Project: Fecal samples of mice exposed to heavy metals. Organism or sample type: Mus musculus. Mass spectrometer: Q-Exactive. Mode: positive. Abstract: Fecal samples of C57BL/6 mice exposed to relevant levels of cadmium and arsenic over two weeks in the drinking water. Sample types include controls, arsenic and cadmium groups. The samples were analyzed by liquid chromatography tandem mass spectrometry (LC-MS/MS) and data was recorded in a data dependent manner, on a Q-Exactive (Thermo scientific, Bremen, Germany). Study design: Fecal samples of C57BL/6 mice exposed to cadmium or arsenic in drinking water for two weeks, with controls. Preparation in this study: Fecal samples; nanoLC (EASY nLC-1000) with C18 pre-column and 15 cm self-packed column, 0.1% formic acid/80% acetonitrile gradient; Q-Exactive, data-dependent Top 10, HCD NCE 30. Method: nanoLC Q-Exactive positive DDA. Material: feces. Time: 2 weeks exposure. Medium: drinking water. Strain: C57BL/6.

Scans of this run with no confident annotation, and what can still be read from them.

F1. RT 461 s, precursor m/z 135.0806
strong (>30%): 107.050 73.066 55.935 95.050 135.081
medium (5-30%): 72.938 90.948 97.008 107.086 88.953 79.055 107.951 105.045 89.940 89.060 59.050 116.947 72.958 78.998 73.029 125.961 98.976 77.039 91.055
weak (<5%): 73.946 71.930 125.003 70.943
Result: Ion formula C9H11O+; adduct and structure open.

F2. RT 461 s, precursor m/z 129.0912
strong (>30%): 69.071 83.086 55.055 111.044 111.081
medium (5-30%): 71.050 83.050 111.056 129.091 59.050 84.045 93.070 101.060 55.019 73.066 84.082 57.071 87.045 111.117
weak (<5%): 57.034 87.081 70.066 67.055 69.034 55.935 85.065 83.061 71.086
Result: Likely formula C7H12O2 ([M+H]+, ion C7H13O2+). (p = 0.89).
Peak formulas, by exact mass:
  129.091: precursor
  111.081: C7H11O+ (H2O lost)
  101.060: C5H9O2+ (C2H4 lost)
  93.070: C7H9+ (2 H2O lost)
  87.081: C5H11O+ (C2H2O lost)
  87.045: C4H7O2+ (C3H6 lost)
  83.086: C6H11+ (CH2O2 lost)
  83.050: C5H7O+ (C2H6O lost)
  73.066: C4H9O+ (C3H4O lost)
  71.050: C4H7O+ (C3H6O lost)
  69.071: C5H9+ (C2H4O2 lost)
  69.034: C4H5O+ (C3H8O lost)
  67.055: C5H7+ (C2H6O2 lost)
  59.050: C3H7O+ (C4H6O lost)
  57.071: C4H9+ (C3H4O2 lost)
  57.034: C3H5O+ (C4H8O lost)
  55.055: C4H7+ (C3H6O2 lost)
  55.019: C3H3O+ (C4H10O lost)

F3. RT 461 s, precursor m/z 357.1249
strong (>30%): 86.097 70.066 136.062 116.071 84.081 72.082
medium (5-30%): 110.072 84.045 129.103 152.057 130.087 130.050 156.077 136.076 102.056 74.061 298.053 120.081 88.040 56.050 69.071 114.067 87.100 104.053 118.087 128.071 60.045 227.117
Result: Low-mass fragments fit 156.077 C6H10N3O2+, 130.050 C5H8NO3+, 120.081 C8H10N+, 118.087 C5H12NO2+, 116.071 C5H10NO2+, 102.056 C4H8NO2+, 88.040 C3H6NO2+, 86.097 C5H12N+, 84.081 C5H10N+, 84.045 C4H6NO+, 74.061 C3H8NO+, 72.082 C4H10N+, 70.066 C4H8N+, 69.071 C5H9+, 60.045 C2H6NO+, 56.050 C3H6N+. Commonly read as 86.097 (leucine or isoleucine immonium), 84.081 (lysine or pipecolate immonium), 84.045 (glutamate or glutamine fragment), though other structures fit.

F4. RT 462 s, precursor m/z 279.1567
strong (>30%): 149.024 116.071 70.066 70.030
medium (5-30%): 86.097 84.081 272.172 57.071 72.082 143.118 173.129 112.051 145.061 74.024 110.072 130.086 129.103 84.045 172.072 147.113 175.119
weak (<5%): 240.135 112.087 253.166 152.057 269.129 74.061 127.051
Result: Low-mass fragments fit 147.113 C6H15N2O2+, 145.061 C5H9N2O3+, 116.071 C5H10NO2+, 86.097 C5H12N+, 84.081 C5H10N+, 84.045 C4H6NO+, 74.024 C2H4NO2+, 72.082 C4H10N+, 70.066 C4H8N+, 70.030 C3H4NO+, 57.071 C4H9+. Commonly read as 86.097 (leucine or isoleucine immonium), 84.081 (lysine or pipecolate immonium), 70.066 (proline immonium), though other structures fit.

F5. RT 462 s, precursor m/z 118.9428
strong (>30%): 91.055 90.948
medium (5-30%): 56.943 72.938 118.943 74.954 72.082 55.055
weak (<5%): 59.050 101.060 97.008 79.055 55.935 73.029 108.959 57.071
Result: Reads as iron adduct ion (FeCH3O3+). (p = 0.97)

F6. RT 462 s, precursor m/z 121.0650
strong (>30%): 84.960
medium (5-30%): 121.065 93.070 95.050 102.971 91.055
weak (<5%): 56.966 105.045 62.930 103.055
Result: Ion formula C8H9O+; adduct and structure open. This scan alone may not settle the call. Some main peaks are unassigned, so the spectrum may be mixed.

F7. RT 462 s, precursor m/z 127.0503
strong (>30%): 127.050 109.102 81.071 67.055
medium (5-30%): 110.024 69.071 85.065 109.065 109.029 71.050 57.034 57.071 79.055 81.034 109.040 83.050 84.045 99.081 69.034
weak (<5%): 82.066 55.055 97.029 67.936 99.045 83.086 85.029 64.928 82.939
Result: Likely formula C5H6N2O2 ([M+H]+, ion C5H7N2O2+). Some main peaks are unassigned, so the spectrum may be mixed.

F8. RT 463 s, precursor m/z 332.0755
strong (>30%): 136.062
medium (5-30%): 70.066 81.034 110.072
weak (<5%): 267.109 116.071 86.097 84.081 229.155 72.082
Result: [M+H]+ of C10H14N5O6P; probably Deoxyadenosine monophosphate, Nc1ncnc2c1ncn2C1CC(O)C(COP(=O)(O)O)O1 or a near isomer. Class: Purine nucleotides. (p = 0.73).
Peak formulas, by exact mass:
  136.062: C5H6N5+ (C5H9O6P lost)
  116.071: C5H10NO2+
  110.072: C5H8N3+
  86.097: C5H12N+
  84.081: C5H10N+
  81.034: C5H5O+
  70.066: C4H8N+
Structure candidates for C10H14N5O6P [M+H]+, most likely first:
  Deoxyadenosine monophosphate, Nc1ncnc2c1ncn2C1CC(O)C(COP(=O)(O)O)O1, p=19%
  Nc1ncnc2c1ncn2C1CC(OP(=O)(O)O)C(CO)O1, p=9%
  oxetanocin A 4-(dihydrogen phosphate), Nc1ncnc2c1ncn2C1OC(COP(=O)(O)O)C1CO, p=4%
  something else, p=68%

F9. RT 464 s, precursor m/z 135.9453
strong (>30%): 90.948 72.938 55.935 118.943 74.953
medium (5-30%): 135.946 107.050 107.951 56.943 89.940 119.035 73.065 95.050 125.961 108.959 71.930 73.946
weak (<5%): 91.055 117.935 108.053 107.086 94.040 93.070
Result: Likely inorganic or metal-containing ion. (p = 0.80)

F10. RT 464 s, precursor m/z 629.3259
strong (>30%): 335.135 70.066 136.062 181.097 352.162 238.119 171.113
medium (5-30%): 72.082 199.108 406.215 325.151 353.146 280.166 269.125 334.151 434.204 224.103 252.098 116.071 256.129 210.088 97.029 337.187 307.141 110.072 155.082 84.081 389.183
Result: Low-mass fragments fit 116.071 C5H10NO2+, 97.029 C5H5O2+, 84.081 C5H10N+, 72.082 C4H10N+, 70.066 C4H8N+. Commonly read as 70.066 (proline immonium), though other structures fit.

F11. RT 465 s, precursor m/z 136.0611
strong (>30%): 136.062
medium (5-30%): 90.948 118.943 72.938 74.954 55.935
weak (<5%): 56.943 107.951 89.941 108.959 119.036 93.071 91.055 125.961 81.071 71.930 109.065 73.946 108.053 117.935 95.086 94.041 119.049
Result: Ion formula probably C5H6N5+.

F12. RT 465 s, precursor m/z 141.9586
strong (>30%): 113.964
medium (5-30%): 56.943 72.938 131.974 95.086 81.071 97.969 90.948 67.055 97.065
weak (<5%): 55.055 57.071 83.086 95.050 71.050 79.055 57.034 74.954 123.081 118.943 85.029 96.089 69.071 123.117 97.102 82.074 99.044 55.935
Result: Reads as iron adduct ion (FeC3H4NO2+). (p = 0.97)

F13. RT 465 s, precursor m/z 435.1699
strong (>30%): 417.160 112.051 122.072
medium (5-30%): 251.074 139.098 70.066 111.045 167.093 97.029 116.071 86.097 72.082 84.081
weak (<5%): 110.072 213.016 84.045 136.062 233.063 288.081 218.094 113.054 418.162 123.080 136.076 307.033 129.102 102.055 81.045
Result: Neutral losses: H2O to 417.160. Candidate ion formulas, none certain: C18H21F2N8O3+ (100% of fragment height); C20H27N4O5S+ (95% of fragment height). Top candidate: [M+H]+ of C18H20F2N8O3. Assuming C18H21F2N8O3+: peaks explained: 417.160 C18H19F2N8O2+, 167.093 C7H11N4O+, 139.098 C6H11N4+, 122.072 C6H8N3+, 116.071 C5H10NO2+, 112.051 C4H6N3O+, 111.045 C6H7O2+, 110.072 C5H8N3+, 86.097 C5H12N+, 84.081 C5H10N+, 72.082 C4H10N+, 70.066 C4H8N+.

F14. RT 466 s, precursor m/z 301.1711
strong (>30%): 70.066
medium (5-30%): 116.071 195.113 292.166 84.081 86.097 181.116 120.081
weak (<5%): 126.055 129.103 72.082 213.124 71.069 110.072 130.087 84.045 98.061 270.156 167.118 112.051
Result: Low-mass fragments fit 120.081 C8H10N+, 116.071 C5H10NO2+, 86.097 C5H12N+, 84.081 C5H10N+, 70.066 C4H8N+. Commonly read as 70.066 (proline immonium), though other structures fit.

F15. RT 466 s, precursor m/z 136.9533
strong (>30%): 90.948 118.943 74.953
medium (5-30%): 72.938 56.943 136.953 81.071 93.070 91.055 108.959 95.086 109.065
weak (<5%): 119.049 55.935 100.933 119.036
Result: Likely inorganic or metal-containing ion. (p = 0.80)

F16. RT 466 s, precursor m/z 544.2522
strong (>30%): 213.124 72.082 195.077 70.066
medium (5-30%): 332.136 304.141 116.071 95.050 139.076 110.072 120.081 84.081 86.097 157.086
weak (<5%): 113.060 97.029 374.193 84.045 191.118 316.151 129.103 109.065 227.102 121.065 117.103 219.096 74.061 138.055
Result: Ion formula probably C25H34N7O7+. (p = 0.69).
Peak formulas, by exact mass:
  332.136: C15H18N5O4+
  316.151: C13H22N3O6+
  213.124: C10H17N2O3+
  195.077: C9H11N2O3+
  191.118: C11H15N2O+
  157.086: C8H13O3+
  139.076: C8H11O2+
  120.081: C8H10N+
  116.071: C5H10NO2+
  113.060: C6H9O2+
  110.072: C5H8N3+
  97.029: C5H5O2+
  95.050: C6H7O+
  86.097: C5H12N+
  84.081: C5H10N+
  84.045: C4H6NO+
  72.082: C4H10N+
  70.066: C4H8N+

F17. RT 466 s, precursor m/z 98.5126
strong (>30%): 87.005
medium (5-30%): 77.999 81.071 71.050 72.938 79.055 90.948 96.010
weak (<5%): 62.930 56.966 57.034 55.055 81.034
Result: No annotation.

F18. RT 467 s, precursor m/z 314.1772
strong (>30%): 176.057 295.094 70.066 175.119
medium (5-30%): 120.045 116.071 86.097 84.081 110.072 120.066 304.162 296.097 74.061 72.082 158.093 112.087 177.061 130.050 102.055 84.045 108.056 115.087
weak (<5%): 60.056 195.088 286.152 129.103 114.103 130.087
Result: Low-mass fragments fit 130.050 C5H8NO3+, 120.066 C4H10NO3+, 116.071 C5H10NO2+, 112.087 C5H10N3+, 102.055 C4H8NO2+, 86.097 C5H12N+, 84.081 C5H10N+, 84.045 C4H6NO+, 74.061 C3H8NO+, 72.082 C4H10N+, 70.066 C4H8N+. Commonly read as 70.066 (proline immonium), though other structures fit.

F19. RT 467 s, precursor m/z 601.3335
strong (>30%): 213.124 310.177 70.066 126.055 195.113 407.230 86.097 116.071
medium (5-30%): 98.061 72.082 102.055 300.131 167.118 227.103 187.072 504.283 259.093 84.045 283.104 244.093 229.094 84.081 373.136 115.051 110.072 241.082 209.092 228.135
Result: [M+H]+ of C30H44N6O7; probably O=C(O)C1CCCN1C(=O)C1CCCN1C(=O)C1CCCN1C(=O)C1CCCN1C(=O)C1CCCN1C(=O)C1CCCN1 or a near isomer. (p = 0.72).
Peak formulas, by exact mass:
  504.283: C25H38N5O6+ (C5H7NO lost)
  407.230: C20H31N4O5+ (C10H14N2O2 lost)
  310.177: C15H24N3O4+
  300.131: C11H18N5O5+
  283.104: C11H15N4O5+
  259.093: C10H15N2O6+
  244.093: C9H14N3O5+
  241.082: C10H13N2O5+
  229.094: C8H13N4O4+
  228.135: C10H18N3O3+
  227.103: C10H15N2O4+
  213.124: C10H17N2O3+
  209.092: C10H13N2O3+
  195.113: C10H15N2O2+
  187.072: C7H11N2O4+
  167.118: C9H15N2O+
  126.055: C6H8NO2+
  116.071: C5H10NO2+
  115.051: C4H7N2O2+
  110.072: C5H8N3+
  102.055: C4H8NO2+
  98.061: C5H8NO+
  86.097: C5H12N+
  84.081: C5H10N+
  84.045: C4H6NO+
  72.082: C4H10N+
  70.066: C4H8N+
Structure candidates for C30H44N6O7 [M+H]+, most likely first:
  O=C(O)C1CCCN1C(=O)C1CCCN1C(=O)C1CCCN1C(=O)C1CCCN1C(=O)C1CCCN1C(=O)C1CCCN1, p=72%
  something else, p=28%
